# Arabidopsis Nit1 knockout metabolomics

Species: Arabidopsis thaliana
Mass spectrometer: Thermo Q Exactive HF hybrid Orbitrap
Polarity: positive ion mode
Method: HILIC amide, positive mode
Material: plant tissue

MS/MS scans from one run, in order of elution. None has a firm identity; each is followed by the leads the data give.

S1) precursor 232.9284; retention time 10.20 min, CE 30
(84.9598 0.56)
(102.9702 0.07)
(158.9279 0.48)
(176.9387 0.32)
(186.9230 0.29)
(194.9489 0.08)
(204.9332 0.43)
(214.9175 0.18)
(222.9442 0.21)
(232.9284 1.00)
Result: Reads as inorganic or metal-containing ion. Estimated probability 0.80.

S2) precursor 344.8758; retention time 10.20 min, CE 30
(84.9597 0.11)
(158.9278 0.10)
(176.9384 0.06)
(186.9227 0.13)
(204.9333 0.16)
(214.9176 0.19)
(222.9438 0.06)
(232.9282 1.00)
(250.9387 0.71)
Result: Reads as inorganic or metal-containing ion. Estimated probability 0.80.

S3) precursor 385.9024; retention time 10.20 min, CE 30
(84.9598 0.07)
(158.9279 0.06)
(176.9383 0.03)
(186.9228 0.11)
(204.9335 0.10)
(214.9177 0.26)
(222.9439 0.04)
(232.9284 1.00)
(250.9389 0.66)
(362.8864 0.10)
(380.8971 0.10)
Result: Reads as inorganic or metal-containing ion. Estimated probability 0.80.

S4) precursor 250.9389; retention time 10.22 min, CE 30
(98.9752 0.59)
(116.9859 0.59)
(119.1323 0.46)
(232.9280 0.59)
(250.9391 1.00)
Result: Reads as inorganic or metal-containing ion. Estimated probability 0.65.

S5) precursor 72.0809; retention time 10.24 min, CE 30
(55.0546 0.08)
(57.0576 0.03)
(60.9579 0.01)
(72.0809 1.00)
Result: Composition C4H10N+; not identified further. Possibly formed in the source. Estimated probability 1.00.
Peak formulas, by exact mass: 72.0809 = precursor; 55.0546 = C4H7+ (loss of NH3)

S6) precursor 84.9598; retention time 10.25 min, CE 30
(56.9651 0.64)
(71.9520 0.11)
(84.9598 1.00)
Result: Reads as inorganic or metal-containing ion. Estimated probability 0.80.

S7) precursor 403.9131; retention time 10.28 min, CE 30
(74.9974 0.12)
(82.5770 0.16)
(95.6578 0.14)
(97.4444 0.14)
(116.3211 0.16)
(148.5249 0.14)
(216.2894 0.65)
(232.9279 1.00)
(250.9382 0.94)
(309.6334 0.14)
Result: Reads as inorganic or metal-containing ion. Estimated probability 0.80.

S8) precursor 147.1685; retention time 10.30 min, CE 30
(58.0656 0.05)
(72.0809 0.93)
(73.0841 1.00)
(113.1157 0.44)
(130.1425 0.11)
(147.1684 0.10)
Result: Composition C7H20N3+; not identified further. The selected precursor is its M+1 isotope peak.
